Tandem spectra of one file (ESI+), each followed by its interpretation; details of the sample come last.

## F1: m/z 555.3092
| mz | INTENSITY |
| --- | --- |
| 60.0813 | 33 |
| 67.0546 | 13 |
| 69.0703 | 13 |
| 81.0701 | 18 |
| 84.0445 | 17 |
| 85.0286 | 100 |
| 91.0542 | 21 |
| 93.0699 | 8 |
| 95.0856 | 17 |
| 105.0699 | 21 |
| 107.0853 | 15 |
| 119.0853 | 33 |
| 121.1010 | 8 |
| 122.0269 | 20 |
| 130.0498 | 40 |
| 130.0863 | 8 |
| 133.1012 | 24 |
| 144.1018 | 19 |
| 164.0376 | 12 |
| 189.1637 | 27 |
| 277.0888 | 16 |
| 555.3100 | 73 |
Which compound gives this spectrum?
Ranked ion formulas (unconfirmed): C28H47N2O7S+, score 0.60. Under C28H47N2O7S+: fragment formulas: 277.0888 C15H17O3S+, 189.1637 C14H21+, 164.0376 C5H10NO3S+, 144.1018 C7H14NO2+, 133.1012 C10H13+, 130.0863 C6H12NO2+, 130.0498 C5H8NO3+, 122.0269 C3H8NO2S+, 121.1010 C9H13+, 119.0853 C9H11+, 107.0853 C8H11+, 105.0699 C8H9+, 95.0856 C7H11+, 93.0699 C7H9+, 91.0542 C7H7+, 85.0286 C4H5O2+, 84.0445 C4H6NO+, 81.0701 C6H9+, 69.0703 C5H9+, 67.0546 C5H7+, 60.0813 C3H10N+. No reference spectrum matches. RT 4.8 min.

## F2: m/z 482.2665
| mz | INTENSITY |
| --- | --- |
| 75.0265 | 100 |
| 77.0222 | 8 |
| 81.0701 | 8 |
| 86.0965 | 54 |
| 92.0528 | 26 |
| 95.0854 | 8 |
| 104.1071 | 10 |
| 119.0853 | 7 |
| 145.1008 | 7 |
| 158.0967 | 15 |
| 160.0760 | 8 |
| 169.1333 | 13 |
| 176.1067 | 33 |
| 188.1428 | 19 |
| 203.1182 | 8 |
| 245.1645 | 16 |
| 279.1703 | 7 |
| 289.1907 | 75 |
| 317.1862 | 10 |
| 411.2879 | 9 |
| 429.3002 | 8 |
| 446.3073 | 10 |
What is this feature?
By mass alone: 169.1333 C9H17N2O+, 158.0967 C11H12N+, 145.1008 C11H13+, 119.0853 C9H11+, 104.1071 C5H14NO+, 95.0854 C7H11+, 86.0965 C5H12N+, 81.0701 C6H9+. Commonly read as 86.0965 (leucine or isoleucine immonium), though other structures fit. No confident formula. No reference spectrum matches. RT 4.8 min.

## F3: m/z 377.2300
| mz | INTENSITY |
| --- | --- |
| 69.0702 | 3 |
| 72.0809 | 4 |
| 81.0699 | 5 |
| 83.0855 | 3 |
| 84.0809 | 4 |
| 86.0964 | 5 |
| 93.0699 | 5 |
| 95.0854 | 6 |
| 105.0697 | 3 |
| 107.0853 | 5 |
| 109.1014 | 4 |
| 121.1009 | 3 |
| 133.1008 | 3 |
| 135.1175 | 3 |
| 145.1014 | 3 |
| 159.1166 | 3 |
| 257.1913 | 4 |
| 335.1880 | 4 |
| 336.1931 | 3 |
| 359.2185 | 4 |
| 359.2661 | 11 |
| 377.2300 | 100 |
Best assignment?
By mass alone: 159.1166 C12H15+, 145.1014 C11H13+, 135.1175 C10H15+, 133.1008 C10H13+, 121.1009 C9H13+, 109.1014 C8H13+, 107.0853 C8H11+, 105.0697 C8H9+, 95.0854 C7H11+, 93.0699 C7H9+, 86.0964 C5H12N+, 84.0809 C5H10N+, 83.0855 C6H11+, 81.0699 C6H9+, 72.0809 C4H10N+, 69.0702 C5H9+. Commonly read as 86.0964 (leucine or isoleucine immonium), 84.0809 (lysine or pipecolate immonium), though other structures fit. No confident formula. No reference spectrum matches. RT 4.9 min.

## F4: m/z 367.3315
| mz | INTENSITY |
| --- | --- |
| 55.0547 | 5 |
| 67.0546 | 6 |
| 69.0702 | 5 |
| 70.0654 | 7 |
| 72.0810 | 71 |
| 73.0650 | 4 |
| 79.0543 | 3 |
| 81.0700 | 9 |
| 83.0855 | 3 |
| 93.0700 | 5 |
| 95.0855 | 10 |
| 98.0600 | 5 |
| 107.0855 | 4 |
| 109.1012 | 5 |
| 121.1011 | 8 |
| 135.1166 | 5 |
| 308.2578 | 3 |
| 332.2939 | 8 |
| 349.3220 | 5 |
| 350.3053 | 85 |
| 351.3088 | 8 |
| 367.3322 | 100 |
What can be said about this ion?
Tentatively the lipid FA 18:2;O amide of putrescine (C22H42N2O2, [M+H]+). (p = 0.70). RT 4.9 min.
Peak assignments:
- 55.0547: C4H7+
- 67.0546: C5H7+
- 69.0702: C5H9+
- 70.0654: C4H8N+
- 72.0810: C4H10N+
- 73.0650: C4H9O+
- 81.0700: C6H9+
- 93.0700: C7H9+
- 95.0855: C7H11+
- 98.0600: C5H8NO+
- 107.0855: C8H11+
- 109.1012: C8H13+
- 121.1011: C9H13+
- 135.1166: C10H15+
- 332.2939: C22H38NO+
- 349.3220: C22H41N2O+
- 350.3053: C22H40NO2+
- 367.3322: C22H43N2O2+ precursor

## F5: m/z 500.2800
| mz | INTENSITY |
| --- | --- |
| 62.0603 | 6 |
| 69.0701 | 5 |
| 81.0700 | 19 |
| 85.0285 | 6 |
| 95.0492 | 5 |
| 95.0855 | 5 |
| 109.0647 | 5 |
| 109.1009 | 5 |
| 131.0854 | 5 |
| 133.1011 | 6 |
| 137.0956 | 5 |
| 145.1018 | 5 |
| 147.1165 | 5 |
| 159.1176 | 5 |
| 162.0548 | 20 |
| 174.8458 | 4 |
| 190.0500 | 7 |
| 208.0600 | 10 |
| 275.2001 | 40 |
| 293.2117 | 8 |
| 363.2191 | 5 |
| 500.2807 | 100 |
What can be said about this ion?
Ion C27H43NNaO4S+, likely [M+Na]+ of C27H43NO4S; structure open. Class: Steroids and steroid derivatives. This ion alone may not settle the call. (p = 0.83). RT 4.9 min.
Peak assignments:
- 62.0603: C2H8NO+
- 69.0701: C5H9+
- 81.0700: C6H9+
- 85.0285: C4H5O2+
- 95.0492: C6H7O+
- 95.0855: C7H11+
- 109.0647: C7H9O+
- 109.1009: C8H13+
- 131.0854: C10H11+
- 133.1011: C10H13+
- 137.0956: C9H13O+
- 145.1018: C11H13+
- 147.1165: C11H15+
- 159.1176: C12H15+
- 162.0548: C9H8NO2+
- 208.0600: C10H10NO4+
- 275.2001: C18H27O2+
- 293.2117: C18H29O3+
- 500.2807: C27H43NNaO4S+ precursor

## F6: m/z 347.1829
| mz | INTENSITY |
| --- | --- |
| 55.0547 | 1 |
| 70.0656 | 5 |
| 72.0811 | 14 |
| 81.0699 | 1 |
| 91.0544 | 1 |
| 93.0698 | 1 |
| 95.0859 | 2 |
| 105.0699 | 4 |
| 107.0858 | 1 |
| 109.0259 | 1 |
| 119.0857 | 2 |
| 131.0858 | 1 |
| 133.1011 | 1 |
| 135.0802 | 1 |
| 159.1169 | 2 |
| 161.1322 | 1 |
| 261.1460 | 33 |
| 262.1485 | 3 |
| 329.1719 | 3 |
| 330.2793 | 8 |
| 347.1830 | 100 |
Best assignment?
By mass alone: 159.1169 C12H15+, 119.0857 C9H11+, 105.0699 C8H9+, 95.0859 C7H11+, 72.0811 C4H10N+, 70.0656 C4H8N+. Commonly read as 70.0656 (proline immonium), though other structures fit. No confident formula. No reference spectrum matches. RT 4.9 min.

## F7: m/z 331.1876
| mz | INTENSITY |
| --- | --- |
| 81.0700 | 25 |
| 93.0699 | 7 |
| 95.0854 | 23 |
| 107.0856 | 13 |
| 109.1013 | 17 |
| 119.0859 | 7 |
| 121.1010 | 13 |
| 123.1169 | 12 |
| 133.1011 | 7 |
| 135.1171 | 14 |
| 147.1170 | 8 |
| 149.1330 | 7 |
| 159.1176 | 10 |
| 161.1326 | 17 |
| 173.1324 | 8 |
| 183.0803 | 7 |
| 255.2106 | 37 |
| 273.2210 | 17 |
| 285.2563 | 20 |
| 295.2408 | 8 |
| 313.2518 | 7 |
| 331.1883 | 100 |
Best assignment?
By mass alone: 173.1324 C13H17+, 161.1326 C12H17+, 149.1330 C11H17+, 147.1170 C11H15+, 135.1171 C10H15+, 133.1011 C10H13+, 123.1169 C9H15+, 121.1010 C9H13+, 119.0859 C9H11+, 109.1013 C8H13+, 107.0856 C8H11+, 95.0854 C7H11+, 93.0699 C7H9+, 81.0700 C6H9+. No confident formula. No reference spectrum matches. RT 4.9 min.

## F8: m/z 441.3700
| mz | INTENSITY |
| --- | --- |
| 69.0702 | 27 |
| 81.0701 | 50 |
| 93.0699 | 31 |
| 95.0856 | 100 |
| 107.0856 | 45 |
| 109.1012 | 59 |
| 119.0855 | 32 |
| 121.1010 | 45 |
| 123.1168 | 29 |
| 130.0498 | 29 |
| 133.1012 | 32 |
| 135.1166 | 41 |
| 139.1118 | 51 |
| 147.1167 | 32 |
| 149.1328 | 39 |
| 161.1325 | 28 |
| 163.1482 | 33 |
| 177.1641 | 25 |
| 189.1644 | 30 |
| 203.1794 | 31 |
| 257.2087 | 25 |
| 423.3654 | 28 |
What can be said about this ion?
By mass alone: 163.1482 C12H19+, 161.1325 C12H17+, 149.1328 C11H17+, 147.1167 C11H15+, 139.1118 C9H15O+, 135.1166 C10H15+, 133.1012 C10H13+, 130.0498 C5H8NO3+, 123.1168 C9H15+, 121.1010 C9H13+, 119.0855 C9H11+, 109.1012 C8H13+, 107.0856 C8H11+, 95.0856 C7H11+, 93.0699 C7H9+, 81.0701 C6H9+, 69.0702 C5H9+. No confident formula. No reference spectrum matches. RT 4.9 min.

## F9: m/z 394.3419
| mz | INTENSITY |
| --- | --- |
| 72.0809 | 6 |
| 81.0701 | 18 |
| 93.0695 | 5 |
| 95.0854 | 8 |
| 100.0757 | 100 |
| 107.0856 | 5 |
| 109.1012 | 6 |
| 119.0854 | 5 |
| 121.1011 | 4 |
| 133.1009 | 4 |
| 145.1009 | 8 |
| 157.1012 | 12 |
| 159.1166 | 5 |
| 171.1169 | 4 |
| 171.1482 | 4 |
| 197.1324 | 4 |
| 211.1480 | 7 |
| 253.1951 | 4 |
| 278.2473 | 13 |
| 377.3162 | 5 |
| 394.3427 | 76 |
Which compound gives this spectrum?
Ion C23H44N3O2+, likely [M+H]+ of C23H43N3O2; structure open. A better scan would help confirm this. (p = 0.73). RT 4.9 min.
Candidates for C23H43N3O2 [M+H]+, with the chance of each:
- CCCCCC=CCC=CCCCC(=O)NCCCCNCCCNC(C)=O (in silico): 0.12
- none of these: 0.88
Peak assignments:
- 72.0809: C4H10N+
- 81.0701: C6H9+
- 93.0695: C7H9+
- 95.0854: C7H11+
- 100.0757: C5H10NO+
- 107.0856: C8H11+
- 109.1012: C8H13+
- 119.0854: C9H11+
- 121.1011: C9H13+
- 133.1009: C10H13+
- 145.1009: C11H13+
- 157.1012: C12H13+
- 159.1166: C12H15+
- 171.1169: C13H15+
- 171.1482: C9H19N2O+
- 197.1324: C15H17+
- 211.1480: C16H19+
- 278.2473: C18H32NO+
- 377.3162: C23H41N2O2+
- 394.3427: C23H44N3O2+ precursor

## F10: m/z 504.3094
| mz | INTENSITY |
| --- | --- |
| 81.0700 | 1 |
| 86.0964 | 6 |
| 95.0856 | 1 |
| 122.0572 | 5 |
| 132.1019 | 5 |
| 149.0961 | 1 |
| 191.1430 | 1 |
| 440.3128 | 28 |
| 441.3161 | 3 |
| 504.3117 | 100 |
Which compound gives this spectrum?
By mass alone: 132.1019 C6H14NO2+, 86.0964 C5H12N+. Commonly read as 86.0964 (leucine or isoleucine immonium), though other structures fit. No confident formula. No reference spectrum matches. RT 4.9 min.

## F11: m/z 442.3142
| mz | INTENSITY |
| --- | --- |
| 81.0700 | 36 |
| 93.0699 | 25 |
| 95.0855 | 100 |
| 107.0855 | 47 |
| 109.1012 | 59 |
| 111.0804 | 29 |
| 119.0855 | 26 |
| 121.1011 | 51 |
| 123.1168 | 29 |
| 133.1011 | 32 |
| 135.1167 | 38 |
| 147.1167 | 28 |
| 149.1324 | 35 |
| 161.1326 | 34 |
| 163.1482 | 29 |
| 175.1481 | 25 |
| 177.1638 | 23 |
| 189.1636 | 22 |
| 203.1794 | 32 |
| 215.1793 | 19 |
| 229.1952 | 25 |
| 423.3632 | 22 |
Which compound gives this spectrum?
Composition C24H44NO6+; not identified further. Class: Fatty Acyls. A better scan would help confirm this. (p = 0.91). RT 5.0 min.
Peak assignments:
- 81.0700: C6H9+
- 93.0699: C7H9+
- 95.0855: C7H11+
- 107.0855: C8H11+
- 109.1012: C8H13+
- 111.0804: C7H11O+
- 119.0855: C9H11+
- 121.1011: C9H13+
- 123.1168: C9H15+
- 133.1011: C10H13+
- 135.1167: C10H15+
- 147.1167: C11H15+
- 149.1324: C11H17+
- 161.1326: C12H17+
- 163.1482: C12H19+
- 175.1481: C13H19+
- 177.1638: C13H21+
- 189.1636: C14H21+
- 203.1794: C15H23+
- 215.1793: C16H23+
- 229.1952: C17H25+

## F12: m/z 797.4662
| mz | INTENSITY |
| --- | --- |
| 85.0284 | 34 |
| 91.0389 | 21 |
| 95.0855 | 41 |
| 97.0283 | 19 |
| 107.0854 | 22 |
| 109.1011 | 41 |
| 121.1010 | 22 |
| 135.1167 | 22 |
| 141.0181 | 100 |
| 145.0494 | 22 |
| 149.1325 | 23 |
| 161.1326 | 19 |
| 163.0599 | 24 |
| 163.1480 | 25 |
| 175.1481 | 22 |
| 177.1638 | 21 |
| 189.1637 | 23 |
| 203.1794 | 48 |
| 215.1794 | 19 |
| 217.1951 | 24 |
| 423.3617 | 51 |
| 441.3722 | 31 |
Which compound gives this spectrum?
Tentatively Soyasaponin III, CC1(C)CC(O)C2(C)CCC3(C)C(=CCC4C5(C)CCC(OC6OC(C(=O)O)C(O)C(O)C6OC6OC(CO)C(O)C(O)C6O)C(C)(CO)C5CCC43C)C2C1 or a related isomer (C42H68O14, [M+H]+). (p = 0.52). RT 5.0 min.
Candidates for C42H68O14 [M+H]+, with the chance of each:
- Soyasaponin III, CC1(C)CC(O)C2(C)CCC3(C)C(=CCC4C5(C)CCC(OC6OC(C(=O)O)C(O)C(O)C6OC6OC(CO)C(O)C(O)C6O)C(C)(CO)C5CCC43C)C2C1: 0.29
- none of these: 0.71
Peak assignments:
- 85.0284: C4H5O2+
- 91.0389: C3H7O3+
- 95.0855: C7H11+
- 97.0283: C5H5O2+
- 107.0854: C8H11+
- 109.1011: C8H13+
- 121.1010: C9H13+
- 135.1167: C10H15+
- 141.0181: C6H5O4+
- 145.0494: C6H9O4+
- 149.1325: C11H17+
- 161.1326: C12H17+
- 163.0599: C6H11O5+
- 163.1480: C12H19+
- 175.1481: C13H19+
- 177.1638: C13H21+
- 189.1637: C14H21+
- 203.1794: C15H23+
- 215.1794: C16H23+
- 217.1951: C16H25+
- 423.3617: C30H47O+
- 441.3722: C30H49O2+

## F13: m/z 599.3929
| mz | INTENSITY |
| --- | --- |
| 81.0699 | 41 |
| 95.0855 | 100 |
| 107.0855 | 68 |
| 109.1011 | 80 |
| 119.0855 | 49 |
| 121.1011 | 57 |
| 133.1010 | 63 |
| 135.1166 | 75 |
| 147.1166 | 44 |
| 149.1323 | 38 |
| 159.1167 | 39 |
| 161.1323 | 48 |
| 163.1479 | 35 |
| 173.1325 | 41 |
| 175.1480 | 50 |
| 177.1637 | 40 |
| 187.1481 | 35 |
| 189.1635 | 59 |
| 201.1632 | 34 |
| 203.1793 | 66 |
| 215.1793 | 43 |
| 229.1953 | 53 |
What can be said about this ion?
Tentatively soyasapogenol B 3-O-beta-glucuronide, CC1(C)CC(O)C2(C)CCC3(C)C(=CCC4C5(C)CCC(OC6OC(C(=O)O)C(O)C(O)C6O)C(C)(CO)C5CCC43C)C2C1 or a related isomer (C36H58O9, [M+H-2H2O]+). (p = 0.50). RT 5.0 min.
Candidates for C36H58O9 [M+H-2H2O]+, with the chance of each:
- soyasapogenol B 3-O-beta-glucuronide, CC1(C)CC(O)C2(C)CCC3(C)C(=CCC4C5(C)CCC(OC6OC(C(=O)O)C(O)C(O)C6O)C(C)(CO)C5CCC43C)C2C1: 0.24
- none of these: 0.76
Peak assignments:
- 81.0699: C6H9+
- 95.0855: C7H11+
- 107.0855: C8H11+
- 109.1011: C8H13+
- 119.0855: C9H11+
- 121.1011: C9H13+
- 133.1010: C10H13+
- 135.1166: C10H15+
- 147.1166: C11H15+
- 149.1323: C11H17+
- 159.1167: C12H15+
- 161.1323: C12H17+
- 163.1479: C12H19+
- 173.1325: C13H17+
- 175.1480: C13H19+
- 177.1637: C13H21+
- 187.1481: C14H19+
- 189.1635: C14H21+
- 201.1632: C15H21+
- 203.1793: C15H23+
- 215.1793: C16H23+
- 229.1953: C17H25+

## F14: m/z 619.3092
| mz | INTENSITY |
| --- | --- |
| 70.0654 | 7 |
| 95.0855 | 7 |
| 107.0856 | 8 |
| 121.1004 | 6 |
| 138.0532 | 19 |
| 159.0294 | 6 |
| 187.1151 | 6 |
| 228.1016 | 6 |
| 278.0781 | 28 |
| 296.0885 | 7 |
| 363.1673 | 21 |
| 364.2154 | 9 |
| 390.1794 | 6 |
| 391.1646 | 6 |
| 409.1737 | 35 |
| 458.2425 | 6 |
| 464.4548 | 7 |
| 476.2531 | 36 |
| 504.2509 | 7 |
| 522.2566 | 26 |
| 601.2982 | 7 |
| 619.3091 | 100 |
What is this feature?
Ion C32H44N4NaO7+, likely [M+Na]+ of C32H44N4O7; structure open. A better scan would help confirm this. (p = 0.80). RT 5.0 min.
Peak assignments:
- 70.0654: C4H8N+
- 95.0855: C7H11+
- 107.0856: C8H11+
- 121.1004: C9H13+
- 138.0532: C5H9NNaO2+
- 228.1016: C14H14NO2+
- 390.1794: C21H25N3NaO3+
- 391.1646: C23H23N2O4+
- 409.1737: C21H26N2NaO5+
- 522.2566: C27H37N3NaO6+
- 601.2982: C32H42N4NaO6+
- 619.3091: C32H44N4NaO7+ precursor

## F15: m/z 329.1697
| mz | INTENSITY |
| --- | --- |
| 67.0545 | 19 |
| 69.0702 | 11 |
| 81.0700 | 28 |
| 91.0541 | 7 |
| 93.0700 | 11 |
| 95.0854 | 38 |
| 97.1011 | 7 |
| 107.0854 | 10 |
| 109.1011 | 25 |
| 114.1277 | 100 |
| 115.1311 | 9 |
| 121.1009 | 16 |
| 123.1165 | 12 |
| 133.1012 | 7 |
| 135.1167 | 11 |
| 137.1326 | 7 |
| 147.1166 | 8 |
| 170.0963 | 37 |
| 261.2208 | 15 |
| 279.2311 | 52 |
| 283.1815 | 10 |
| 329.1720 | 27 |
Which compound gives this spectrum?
By mass alone: 170.0963 C12H12N+, 147.1166 C11H15+, 137.1326 C10H17+, 135.1167 C10H15+, 133.1012 C10H13+, 123.1165 C9H15+, 121.1009 C9H13+, 114.1277 C7H16N+, 109.1011 C8H13+, 107.0854 C8H11+, 97.1011 C7H13+, 95.0854 C7H11+, 93.0700 C7H9+, 91.0541 C7H7+, 81.0700 C6H9+, 69.0702 C5H9+, 67.0545 C5H7+. No confident formula. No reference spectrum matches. RT 5.0 min.

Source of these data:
Organism or sample type: Homo sapiens
Instrument: Q Exactive
Preparation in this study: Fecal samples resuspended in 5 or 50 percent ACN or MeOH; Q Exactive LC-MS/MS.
Material: feces
Extract: 50% methanol
Dataset: Fecal characterization test dataset
